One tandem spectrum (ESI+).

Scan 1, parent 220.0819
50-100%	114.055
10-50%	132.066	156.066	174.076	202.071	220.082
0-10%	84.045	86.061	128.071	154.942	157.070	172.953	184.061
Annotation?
Likely 2-(1-carboxyethylamino)pentanedioic acid, CC(NC(CCC(=O)O)C(=O)O)C(=O)O (C8H13NO6, [M+H]+). Class: Carboxylic acids and derivatives. Confidence 0.82. RT 43 s.
Fragment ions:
- 220.082: C8H14NO6+ (precursor)
- 202.071: C8H12NO5+ (H2O lost)
- 184.061: C8H10NO4+ (2 H2O lost)
- 174.076: C7H12NO4+ (CH2O2 lost)
- 156.066: C7H10NO3+ (CH2O2 + H2O lost)
- 132.066: C5H10NO3+ (C3H4O3 lost)
- 128.071: C6H10NO2+ (C2H4O4 lost)
- 114.055: C5H8NO2+
- 84.045: C4H6NO+
Structure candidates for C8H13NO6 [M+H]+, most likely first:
- 2-(1-carboxyethylamino)pentanedioic acid, CC(NC(CCC(=O)O)C(=O)O)C(=O)O (0.82)
- 2-(1-carboxypropylamino)butanedioic acid, CCC(NC(CC(=O)O)C(=O)O)C(=O)O (0.03)
- something else (0.15)

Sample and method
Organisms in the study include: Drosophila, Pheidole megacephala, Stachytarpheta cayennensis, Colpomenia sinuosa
Instrument: Q Exactive
Preparation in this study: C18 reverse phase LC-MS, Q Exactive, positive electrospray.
Sample: method: C18 reverse phase, positive mode, Q Exactive; extract: methanol-water (4:1); material: insect; latitude and longitude as deposited: 21.64 N, 158.06 W
Data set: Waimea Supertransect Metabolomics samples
